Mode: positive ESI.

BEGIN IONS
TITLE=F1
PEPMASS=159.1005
81.0695 82 C6H9+ loss of C2H6O3
88.0627 110
97.0480 86
97.0625 80
99.0835 80
113.0579 36
124.9859 76
141.0243 138
141.0541 64
141.0910 999 C8H13O2+ loss of H2O
142.0836 106
159.0978 140
END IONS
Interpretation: C8H15O3+; most likely C8H14O3 as [M+H]+. No structure assigned. (p = 0.71). Observed at 98 s.
Possible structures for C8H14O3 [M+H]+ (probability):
  4,4-dimethyl-2,3,8-trioxabicyclo[3.3.1]nonane, CC1(C)OOC2CC1CCO2, p=8%
  3-Oxooctanoic acid, CCCCCC(=O)CC(=O)O, p=4%
  other, p=88%

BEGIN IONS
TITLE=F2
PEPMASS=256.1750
89.0557 115
105.0330 102 C7H5O+
109.0999 69 C8H13+
133.0906 52
149.1332 44
154.1310 96
163.0721 70
193.0365 50
195.1065 53
195.1213 77 C8H19O5+ loss of C2H7NO
197.0762 61
215.0411 54
217.1768 38
229.0485 57
237.1225 34
239.0204 39
239.0590 48
239.1496 999 C10H23O6+ loss of NH3
240.0924 39
240.1597 81
241.1499 57
247.0790 42
END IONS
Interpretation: Tentative composition C10H26NO6+. This ion alone may not settle the call. (p = 0.67). Observed at 106 s.

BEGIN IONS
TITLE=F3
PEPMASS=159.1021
97.0644 692 C6H9O+ loss of C2H6O2
113.0845 192
139.0511 222
141.0894 999 C8H13O2+ loss of H2O
159.1057 440
END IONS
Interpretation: C8H15O3+; most likely C8H14O3 as [M+H]+. No structure assigned. (p = 0.88). Observed at 99 s.
Possible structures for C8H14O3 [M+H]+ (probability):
  3-Oxooctanoic acid, CCCCCC(=O)CC(=O)O, p=5%
  1,4-dioxaspiro[4.5]decan-6-ol, OC1CCCCC12OCCO2, p=4%
  5-(1,3-dioxolan-2-yl)pent-2-en-1-ol, OCC=CCCC1OCCO1, p=4%
  other, p=87%

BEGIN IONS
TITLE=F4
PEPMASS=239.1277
105.0318 107 C7H5O+
109.1054 64
117.0800 116
125.0770 114
133.0878 96 C6H13O3+
161.0971 94 C11H13O+ loss of C2H6O3
163.0742 999 C10H11O2+ loss of C3H8O2
163.7932 53
164.0799 166
181.0871 96 C10H13O3+ loss of C3H6O
216.9896 55
221.1317 169
223.0816 45
234.0661 102
235.9580 41
END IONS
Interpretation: C13H19O4+; most likely C13H18O4 as [M+H]+. No structure assigned. A better scan would help confirm this. (p = 0.93). Observed at 96 s.
Possible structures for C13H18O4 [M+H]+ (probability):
  1-(2-hydroxypropoxy)propan-2-yl benzoate, CC(O)COCC(C)OC(=O)c1ccccc1, p=30%
  3-(3-hydroxypropoxy)propyl benzoate, O=C(OCCCOCCCO)c1ccccc1, p=11%
  2-(2-hydroxypropoxy)propyl benzoate, CC(O)COC(C)COC(=O)c1ccccc1, p=5%
  1-(1-hydroxypropan-2-yloxy)propan-2-yl benzoate, CC(CO)OCC(C)OC(=O)c1ccccc1, p=5%
  2-(1-hydroxypropan-2-yloxy)propyl benzoate, CC(CO)OC(C)COC(=O)c1ccccc1, p=3%
  other, p=46%

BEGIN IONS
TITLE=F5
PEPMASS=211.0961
105.0338 281 C7H5O+ benzoyl
112.9998 39
119.0852 30
125.0574 49
149.0166 34
149.0591 999 C9H9O2+ (*CCOC(=O)c1ccccc1)
150.0684 130
163.0386 31
167.0714 72 C9H11O3+ loss of C2H4O
167.1300 50
195.0596 33
195.1365 58
211.0955 205 precursor
END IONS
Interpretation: [M+H]+ of C11H14O4, probably 2-(2-Hydroxyethoxy)ethyl benzoate, O=C(OCCOCCO)c1ccccc1. (p = 0.71). Observed at 79 s.
Possible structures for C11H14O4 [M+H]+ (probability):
  2-(2-Hydroxyethoxy)ethyl benzoate, O=C(OCCOCCO)c1ccccc1, p=71%
  other, p=29%

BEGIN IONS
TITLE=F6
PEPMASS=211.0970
105.0338 553 C7H5O+ benzoyl
106.0325 55
109.0399 48
121.0486 59 C4H9O4+ loss of C7H6
123.0455 38
149.0594 999 C9H9O2+ (*CCOC(=O)c1ccccc1)
150.0406 58
150.0658 144
151.1143 37
154.0849 37
167.0754 44
179.0085 47
186.9349 35
193.0656 41
207.0404 42
211.0964 196 precursor
END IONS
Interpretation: [M+H]+ of C11H14O4, probably 2-(2-Hydroxyethoxy)ethyl benzoate, O=C(OCCOCCO)c1ccccc1. (p = 0.74). Observed at 87 s.
Possible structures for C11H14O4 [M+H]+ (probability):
  2-(2-Hydroxyethoxy)ethyl benzoate, O=C(OCCOCCO)c1ccccc1, p=74%
  other, p=26%

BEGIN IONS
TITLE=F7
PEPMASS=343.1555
105.0359 271
106.0399 70
160.9530 39
163.0742 999 C10H11O2+
164.0782 60
183.0956 318
184.1033 79
231.0568 31
341.0692 34
END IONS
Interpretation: [M+H]+ of C20H22O5; best candidate, uncertain: Di(propylene glycol) dibenzoate, CC(COCC(C)OC(=O)c1ccccc1)OC(=O)c1ccccc1. (p = 0.57). Observed at 88 s.
Possible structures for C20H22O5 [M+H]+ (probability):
  Di(propylene glycol) dibenzoate, CC(COCC(C)OC(=O)c1ccccc1)OC(=O)c1ccccc1, p=57%
  2-(2-benzoyloxypropoxy)propyl benzoate, CC(COC(=O)c1ccccc1)OCC(C)OC(=O)c1ccccc1, p=20%
  3-(3-benzoyloxypropoxy)propyl benzoate, O=C(OCCCOCCCOC(=O)c1ccccc1)c1ccccc1, p=6%
  2-(1-benzoyloxypropan-2-yloxy)propyl benzoate, CC(COC(=O)c1ccccc1)OC(C)COC(=O)c1ccccc1, p=6%
  other, p=11%

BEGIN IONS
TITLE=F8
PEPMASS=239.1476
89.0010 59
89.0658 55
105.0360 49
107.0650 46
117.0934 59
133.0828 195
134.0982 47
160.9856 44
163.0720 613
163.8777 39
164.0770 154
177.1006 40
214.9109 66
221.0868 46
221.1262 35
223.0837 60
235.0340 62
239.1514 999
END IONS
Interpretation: Tentative composition C10H23O6+. A better scan would help confirm this. Observed at 104 s.

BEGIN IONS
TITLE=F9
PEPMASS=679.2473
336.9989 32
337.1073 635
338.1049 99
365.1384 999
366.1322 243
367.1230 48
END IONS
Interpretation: Tentative composition C35H35N8O5S+. A better scan would help confirm this. (p = 0.63). Observed at 92 s.
Possible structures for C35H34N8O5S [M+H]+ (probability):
  [C-]#[N+]C(=Cc1cc2c(s1)-c1ccc(N(C)CCOC(=O)NCc3ccc(COc4nc(N)nc5nc[nH]c45)cc3)cc1C2(C)C)C(=O)OC, p=17%
  COC(=O)C(C#N)=Cc1cc2c(s1)-c1ccc(N(C)CCOC(=O)NCc3ccc(COc4nc(N)nc5nc[nH]c45)cc3)cc1C2(C)C, p=8%
  other, p=75%

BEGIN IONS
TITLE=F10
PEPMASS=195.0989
104.9973 16
125.0951 93 C8H13O+ loss of C3H2O2
191.0247 41
195.1002 999 precursor
END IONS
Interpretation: C11H15O3+; most likely C11H14O3 as [M+H]+. No structure assigned. A better scan would help confirm this. (p = 0.80). Observed at 93 s.
Possible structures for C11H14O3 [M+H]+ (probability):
  Tert-Butyl peroxybenzoate, CC(C)(C)OOC(=O)c1ccccc1, p=34%
  other, p=66%

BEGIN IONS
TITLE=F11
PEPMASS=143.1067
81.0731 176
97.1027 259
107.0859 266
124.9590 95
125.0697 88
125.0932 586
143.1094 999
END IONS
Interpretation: Precursor loses 2 H2O to 107.0859, CH2O2 to 97.1027. Fragments with one fitting formula: 97.1027 C7H13+. Formula: undetermined. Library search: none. Observed at 82 s.

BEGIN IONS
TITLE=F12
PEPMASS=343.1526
104.9866 36
105.0341 164 C7H5O+
106.0336 40
163.0749 999 C10H11O2+
164.0793 182
165.0945 32
173.1018 30
173.1237 34
175.0677 30
183.1001 113 C10H15O3+
266.2428 34
294.9810 30
326.0232 30
343.1564 44 precursor
END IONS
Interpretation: [M+H]+ of C20H22O5; best candidate, uncertain: Di(propylene glycol) dibenzoate, CC(COCC(C)OC(=O)c1ccccc1)OC(=O)c1ccccc1. Class: Benzene and substituted derivatives. A better scan would help confirm this. (p = 0.54). Observed at 90 s.
Possible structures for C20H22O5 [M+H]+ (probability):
  Di(propylene glycol) dibenzoate, CC(COCC(C)OC(=O)c1ccccc1)OC(=O)c1ccccc1, p=54%
  2-(2-benzoyloxypropoxy)propyl benzoate, CC(COC(=O)c1ccccc1)OCC(C)OC(=O)c1ccccc1, p=18%
  3-(3-benzoyloxypropoxy)propyl benzoate, O=C(OCCCOCCCOC(=O)c1ccccc1)c1ccccc1, p=6%
  2-(1-benzoyloxypropan-2-yloxy)propyl benzoate, CC(COC(=O)c1ccccc1)OC(C)COC(=O)c1ccccc1, p=6%
  other, p=16%

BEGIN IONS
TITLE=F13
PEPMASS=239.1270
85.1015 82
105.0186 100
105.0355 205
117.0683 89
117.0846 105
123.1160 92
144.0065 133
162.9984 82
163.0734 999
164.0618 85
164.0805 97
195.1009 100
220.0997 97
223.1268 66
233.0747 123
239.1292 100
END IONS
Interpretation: The ion is C13H19O4+. A better scan would help confirm this. Some main peaks are unassigned, so the spectrum may be mixed. Observed at 97 s.

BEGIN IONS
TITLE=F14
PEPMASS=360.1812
105.0347 368 C7H5O+
163.0771 999 C10H11O2+
164.0485 109
164.0667 83
202.0560 42
215.0144 52
215.1233 49
224.1212 49
233.1530 80 C15H21O2+
261.1115 64 C15H17O4+ loss of C5H9NO
282.7169 45
285.0767 59
326.1375 31
329.0700 85
330.1606 49
339.2200 84
343.1496 54
357.2099 52
END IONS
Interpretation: The ion is C20H26NO5+. A better scan would help confirm this. (p = 0.94). Observed at 96 s.
Possible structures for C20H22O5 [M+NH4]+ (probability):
  Di(propylene glycol) dibenzoate, CC(COCC(C)OC(=O)c1ccccc1)OC(=O)c1ccccc1, p=29%
  other, p=71%

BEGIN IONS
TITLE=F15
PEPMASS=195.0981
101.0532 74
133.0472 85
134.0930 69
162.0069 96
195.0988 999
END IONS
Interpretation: Tentative composition C9H16NaO3+. A better scan would help confirm this. Observed at 84 s.

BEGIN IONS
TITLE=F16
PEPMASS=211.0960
105.0330 232 C7H5O+ benzoyl
121.0660 103 C8H9O+ loss of C3H6O3
135.1165 60
149.0356 116
149.0600 999 C9H9O2+ (*CCOC(=O)c1ccccc1)
150.0707 67
151.0330 70
195.1165 99
197.9674 41
211.0921 316
END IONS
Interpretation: [M+H]+ of C11H14O4, probably 2-(2-Hydroxyethoxy)ethyl benzoate, O=C(OCCOCCO)c1ccccc1. (p = 0.80). Observed at 86 s.
Possible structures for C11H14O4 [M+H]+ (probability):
  2-(2-Hydroxyethoxy)ethyl benzoate, O=C(OCCOCCO)c1ccccc1, p=80%
  other, p=20%

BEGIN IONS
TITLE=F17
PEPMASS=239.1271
91.0527 60 C7H7+
105.0369 124
106.0383 46
163.0752 999 C10H11O2+ loss of C3H8O2
202.0513 75
202.1017 106
220.1292 62
221.2301 110
222.1227 102
239.1235 97
END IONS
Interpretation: C13H19O4+; most likely C13H18O4 as [M+H]+. No structure assigned. A better scan would help confirm this. (p = 0.93). Observed at 99 s.
Possible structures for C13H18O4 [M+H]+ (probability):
  1-(2-hydroxypropoxy)propan-2-yl benzoate, CC(O)COCC(C)OC(=O)c1ccccc1, p=17%
  1-(1-hydroxypropan-2-yloxy)propan-2-yl benzoate, CC(CO)OCC(C)OC(=O)c1ccccc1, p=8%
  2-(2-hydroxypropoxy)propyl benzoate, CC(O)COC(C)COC(=O)c1ccccc1, p=8%
  3-(3-hydroxypropoxy)propyl benzoate, O=C(OCCCOCCCO)c1ccccc1, p=5%
  2-(1-hydroxypropan-2-yloxy)propyl benzoate, CC(CO)OC(C)COC(=O)c1ccccc1, p=4%
  other, p=58%

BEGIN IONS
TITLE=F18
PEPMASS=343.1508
104.9910 40
105.0335 280 C7H5O+
163.0360 78
163.0750 999 C10H11O2+
164.0753 127
165.0209 47
169.0908 45
183.0590 32
183.0991 71
185.1022 35
234.0043 36
267.0692 37
323.2901 31
341.1646 60
END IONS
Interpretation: [M+H]+ of C20H22O5; best candidate, uncertain: Di(propylene glycol) dibenzoate, CC(COCC(C)OC(=O)c1ccccc1)OC(=O)c1ccccc1. Class: Benzene and substituted derivatives. A better scan would help confirm this. (p = 0.54). Observed at 92 s.
Possible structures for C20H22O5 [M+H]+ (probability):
  Di(propylene glycol) dibenzoate, CC(COCC(C)OC(=O)c1ccccc1)OC(=O)c1ccccc1, p=54%
  2-(2-benzoyloxypropoxy)propyl benzoate, CC(COC(=O)c1ccccc1)OCC(C)OC(=O)c1ccccc1, p=18%
  3-(3-benzoyloxypropoxy)propyl benzoate, O=C(OCCCOCCCOC(=O)c1ccccc1)c1ccccc1, p=6%
  2-(1-benzoyloxypropan-2-yloxy)propyl benzoate, CC(COC(=O)c1ccccc1)OC(C)COC(=O)c1ccccc1, p=6%
  other, p=16%

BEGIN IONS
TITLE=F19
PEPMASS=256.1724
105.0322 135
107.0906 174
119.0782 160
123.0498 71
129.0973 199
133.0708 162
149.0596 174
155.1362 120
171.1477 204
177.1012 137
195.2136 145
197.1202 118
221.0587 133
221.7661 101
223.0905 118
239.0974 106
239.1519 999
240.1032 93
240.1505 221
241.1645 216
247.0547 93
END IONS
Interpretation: Tentative composition C10H26NO6+. A better scan would help confirm this. Some main peaks are unassigned, so the spectrum may be mixed. Observed at 104 s.

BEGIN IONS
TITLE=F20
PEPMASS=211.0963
105.0339 296 C7H5O+ benzoyl
106.0332 90
109.1078 47
121.0552 44
128.0838 54
149.0583 999 C9H9O2+ (*CCOC(=O)c1ccccc1)
150.0646 95
168.9978 34
181.0444 32
END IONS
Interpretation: [M+H]+ of C11H14O4, probably 2-(2-Hydroxyethoxy)ethyl benzoate, O=C(OCCOCCO)c1ccccc1. (p = 0.74). Observed at 89 s.
Possible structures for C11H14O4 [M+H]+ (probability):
  2-(2-Hydroxyethoxy)ethyl benzoate, O=C(OCCOCCO)c1ccccc1, p=74%
  other, p=26%

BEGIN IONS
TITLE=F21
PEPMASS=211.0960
95.0657 68
105.0349 354 C7H5O+ benzoyl
136.0478 51
149.0594 999 C9H9O2+ (*CCOC(=O)c1ccccc1)
150.0695 41
167.0525 34
END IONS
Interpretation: [M+H]+ of C11H14O4, probably 2-(2-Hydroxyethoxy)ethyl benzoate, O=C(OCCOCCO)c1ccccc1. A better scan would help confirm this. (p = 0.77). Observed at 85 s.
Possible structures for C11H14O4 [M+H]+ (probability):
  2-(2-Hydroxyethoxy)ethyl benzoate, O=C(OCCOCCO)c1ccccc1, p=77%
  other, p=23%

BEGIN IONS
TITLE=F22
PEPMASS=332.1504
98.9068 50
105.0367 268
113.1318 36
117.0927 66 C6H13O2+
148.9771 49
149.0226 122 C8H5O3+
149.0607 999 C9H9O2+
150.0489 79
150.0638 114
151.0684 43
191.0520 32
233.0333 37
239.2406 75
261.0019 53
273.0737 34
312.0684 69
315.0738 78
315.0990 34
316.1210 57 C17H18NO5+ loss of CH4
END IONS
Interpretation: The ion is C18H22NO5+. A better scan would help confirm this. (p = 0.96). Observed at 92 s.
Possible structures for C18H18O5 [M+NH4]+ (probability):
  Diethylene glycol dibenzoate, O=C(OCCOCCOC(=O)c1ccccc1)c1ccccc1, p=30%
  other, p=70%

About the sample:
Source: Homo sapiens
Mass spectrometer: maXis
Study design: Skin swabs from human donor bodies decomposing outdoors at three facilities across seasons were profiled by untargeted LC-MS/MS. The study links metabolite changes during decomposition with microbial communities and aims to support postmortem interval prediction.
Preparation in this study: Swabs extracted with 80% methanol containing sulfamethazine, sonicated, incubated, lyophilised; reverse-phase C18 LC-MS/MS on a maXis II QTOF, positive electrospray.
Sample metadata: treatment: decomposition of donor body outdoors; clinical group: deceased; material: skin swab; method: reverse phase C18, positive ESI, maXis II; extract: 80% methanol
Project: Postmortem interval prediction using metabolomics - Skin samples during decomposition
